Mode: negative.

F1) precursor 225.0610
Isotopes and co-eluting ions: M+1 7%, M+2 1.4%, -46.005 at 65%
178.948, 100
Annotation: Ion formula probably C7H13O8-. This scan alone may not settle the call. Much of the strong signal is not assigned to this ion. Retention 1865 s. CE 35.

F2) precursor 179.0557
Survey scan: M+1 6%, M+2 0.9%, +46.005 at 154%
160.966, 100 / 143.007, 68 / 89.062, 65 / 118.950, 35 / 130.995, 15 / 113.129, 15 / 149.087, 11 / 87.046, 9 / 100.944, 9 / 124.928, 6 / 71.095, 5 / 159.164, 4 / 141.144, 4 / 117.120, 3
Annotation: Ion formula probably C6H11O6-. This scan alone may not settle the call. Much of the strong signal is not assigned to this ion. Retention 1865 s. CE 35.

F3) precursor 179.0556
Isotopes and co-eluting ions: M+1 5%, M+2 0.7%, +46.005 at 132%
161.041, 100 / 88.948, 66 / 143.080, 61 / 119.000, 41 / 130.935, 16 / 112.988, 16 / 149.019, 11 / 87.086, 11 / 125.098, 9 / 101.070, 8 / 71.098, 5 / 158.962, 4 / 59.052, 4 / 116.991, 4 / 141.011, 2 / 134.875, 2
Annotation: Ion formula probably C6H11O6-. This scan alone may not settle the call. Much of the strong signal is not assigned to this ion. Retention 1867 s. CE 35.

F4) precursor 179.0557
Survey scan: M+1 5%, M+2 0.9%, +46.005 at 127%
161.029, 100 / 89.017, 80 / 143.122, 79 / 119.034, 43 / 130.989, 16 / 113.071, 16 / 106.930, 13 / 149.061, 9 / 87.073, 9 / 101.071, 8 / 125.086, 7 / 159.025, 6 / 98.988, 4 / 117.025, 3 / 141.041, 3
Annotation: Ion formula probably C6H11O6-. This scan alone may not settle the call. Much of the strong signal is not assigned to this ion. Retention 1868 s. CE 35.

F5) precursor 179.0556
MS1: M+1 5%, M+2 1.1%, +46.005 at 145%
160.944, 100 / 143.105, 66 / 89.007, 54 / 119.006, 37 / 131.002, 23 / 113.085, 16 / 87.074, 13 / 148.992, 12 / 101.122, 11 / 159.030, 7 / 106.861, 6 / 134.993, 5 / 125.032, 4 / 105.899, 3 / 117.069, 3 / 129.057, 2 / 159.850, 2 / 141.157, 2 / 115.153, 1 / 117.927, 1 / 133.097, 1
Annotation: Ion formula probably C6H11O6-. This scan alone may not settle the call. Much of the strong signal is not assigned to this ion. Retention 1870 s. CE 35.

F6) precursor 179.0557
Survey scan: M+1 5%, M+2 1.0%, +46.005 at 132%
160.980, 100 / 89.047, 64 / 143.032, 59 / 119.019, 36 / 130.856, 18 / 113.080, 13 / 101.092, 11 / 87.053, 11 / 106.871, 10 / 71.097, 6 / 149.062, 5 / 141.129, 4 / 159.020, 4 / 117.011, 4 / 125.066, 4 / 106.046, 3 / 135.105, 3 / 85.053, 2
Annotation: Ion formula probably C6H11O6-. This scan alone may not settle the call. Much of the strong signal is not assigned to this ion. Retention 1874 s. CE 35.

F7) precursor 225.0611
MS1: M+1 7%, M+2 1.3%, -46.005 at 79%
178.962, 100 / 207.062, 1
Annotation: Ion formula probably C7H13O8-. Much of the strong signal is not assigned to this ion. Retention 1912 s. CE 35.

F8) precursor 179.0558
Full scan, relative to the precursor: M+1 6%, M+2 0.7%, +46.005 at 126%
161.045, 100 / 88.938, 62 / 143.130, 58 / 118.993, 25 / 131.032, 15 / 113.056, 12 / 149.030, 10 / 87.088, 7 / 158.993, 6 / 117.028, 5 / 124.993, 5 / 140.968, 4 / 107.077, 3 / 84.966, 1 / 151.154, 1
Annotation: Ion formula probably C6H11O6-. Much of the strong signal is not assigned to this ion. Retention 1913 s. CE 35.

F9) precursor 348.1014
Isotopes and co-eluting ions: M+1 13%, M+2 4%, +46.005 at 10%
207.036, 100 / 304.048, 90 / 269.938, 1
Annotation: Tentatively Ampicillin, CC1(C)SC2C(NC(=O)C(N)c3ccccc3)C(=O)N2C1C(=O)O or a related isomer (C16H19N3O4S, [M-H]-). This scan alone may not settle the call. Retention 1929 s. CE 35.
Candidates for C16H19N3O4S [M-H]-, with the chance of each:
- Ampicillin, CC1(C)SC2C(NC(=O)C(N)c3ccccc3)C(=O)N2C1C(=O)O 0.68
- Penicillin T, CC1(C)SC2C(NC(=O)Cc3ccc(N)cc3)C(=O)N2C1C(=O)O 0.03
- not listed 0.29

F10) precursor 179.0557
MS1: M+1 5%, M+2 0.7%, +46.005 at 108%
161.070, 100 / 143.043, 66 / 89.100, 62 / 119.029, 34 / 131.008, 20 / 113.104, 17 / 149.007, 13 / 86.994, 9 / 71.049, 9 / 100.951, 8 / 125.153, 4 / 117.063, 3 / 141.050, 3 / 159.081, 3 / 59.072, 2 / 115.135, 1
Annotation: Ion formula probably C6H11O6-. This ion alone may not settle the call. Much of the strong signal is not assigned to this ion. Retention 1973 s. CE 35.

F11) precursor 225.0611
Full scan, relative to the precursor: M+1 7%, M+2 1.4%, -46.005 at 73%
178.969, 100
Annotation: Ion formula probably C7H13O8-. This scan alone may not settle the call. Much of the strong signal is not assigned to this ion. Retention 1975 s. CE 35.

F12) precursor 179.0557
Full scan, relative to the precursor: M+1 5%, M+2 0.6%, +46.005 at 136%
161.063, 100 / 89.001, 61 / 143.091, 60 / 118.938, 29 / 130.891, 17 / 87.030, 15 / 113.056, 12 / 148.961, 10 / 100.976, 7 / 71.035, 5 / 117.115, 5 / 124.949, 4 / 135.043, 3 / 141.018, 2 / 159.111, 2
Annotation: Ion formula probably C6H11O6-. This ion alone may not settle the call. Much of the strong signal is not assigned to this ion. Retention 1975 s. CE 35.

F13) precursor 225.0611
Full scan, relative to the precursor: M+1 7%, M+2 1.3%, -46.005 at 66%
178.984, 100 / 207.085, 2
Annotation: Ion formula probably C7H13O8-. This scan alone may not settle the call. Much of the strong signal is not assigned to this ion. Retention 1976 s. CE 35.

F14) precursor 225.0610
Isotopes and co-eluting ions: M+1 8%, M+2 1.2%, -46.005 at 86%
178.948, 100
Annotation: Ion formula probably C7H13O8-. This scan alone may not settle the call. Much of the strong signal is not assigned to this ion. Retention 1985 s. CE 35.

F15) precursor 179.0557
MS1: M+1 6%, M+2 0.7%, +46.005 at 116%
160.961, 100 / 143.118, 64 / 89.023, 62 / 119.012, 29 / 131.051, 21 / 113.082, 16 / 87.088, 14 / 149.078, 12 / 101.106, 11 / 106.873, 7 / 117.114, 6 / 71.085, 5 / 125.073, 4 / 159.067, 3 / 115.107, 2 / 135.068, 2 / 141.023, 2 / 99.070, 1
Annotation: Ion formula probably C6H11O6-. This scan alone may not settle the call. Much of the strong signal is not assigned to this ion. Retention 1985 s. CE 35.

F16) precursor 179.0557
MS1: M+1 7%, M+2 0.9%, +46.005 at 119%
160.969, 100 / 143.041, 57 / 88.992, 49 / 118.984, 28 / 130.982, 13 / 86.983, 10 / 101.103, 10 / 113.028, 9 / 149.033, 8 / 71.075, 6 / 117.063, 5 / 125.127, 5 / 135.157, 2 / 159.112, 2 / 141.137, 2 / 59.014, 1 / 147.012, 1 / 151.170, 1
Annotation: Ion formula probably C6H11O6-. This scan alone may not settle the call. Much of the strong signal is not assigned to this ion. Retention 1992 s. CE 35.

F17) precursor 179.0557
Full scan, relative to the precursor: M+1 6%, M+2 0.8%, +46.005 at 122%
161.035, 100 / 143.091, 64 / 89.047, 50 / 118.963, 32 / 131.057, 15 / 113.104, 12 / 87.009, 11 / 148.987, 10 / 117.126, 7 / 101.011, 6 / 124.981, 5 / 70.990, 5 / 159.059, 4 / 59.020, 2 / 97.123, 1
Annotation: Ion formula probably C6H11O6-. This scan alone may not settle the call. Much of the strong signal is not assigned to this ion. Retention 1996 s. CE 35.

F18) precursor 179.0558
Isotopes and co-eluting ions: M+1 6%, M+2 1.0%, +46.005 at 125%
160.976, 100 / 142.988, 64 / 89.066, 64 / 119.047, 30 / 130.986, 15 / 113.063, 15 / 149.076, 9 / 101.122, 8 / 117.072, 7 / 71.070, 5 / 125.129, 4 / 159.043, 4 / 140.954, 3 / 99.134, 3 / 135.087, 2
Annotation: Ion formula probably C6H11O6-. This scan alone may not settle the call. Much of the strong signal is not assigned to this ion. Retention 2000 s. CE 35.

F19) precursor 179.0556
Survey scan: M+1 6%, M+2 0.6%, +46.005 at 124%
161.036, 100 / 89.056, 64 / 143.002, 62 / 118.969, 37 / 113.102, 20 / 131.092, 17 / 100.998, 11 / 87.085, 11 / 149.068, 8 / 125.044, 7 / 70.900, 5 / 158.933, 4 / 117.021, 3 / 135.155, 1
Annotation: Ion formula probably C6H11O6-. This scan alone may not settle the call. Much of the strong signal is not assigned to this ion. Retention 2001 s. CE 35.

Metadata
Listed for the study as a whole: Jatropha curcas, blank sample
Acquired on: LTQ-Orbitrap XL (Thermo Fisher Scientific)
Sample: tissue: fruit; isolate: KDRI2022_SE15_JC0003; dev stage: stage 3; organism: Jatropha curcas
Project: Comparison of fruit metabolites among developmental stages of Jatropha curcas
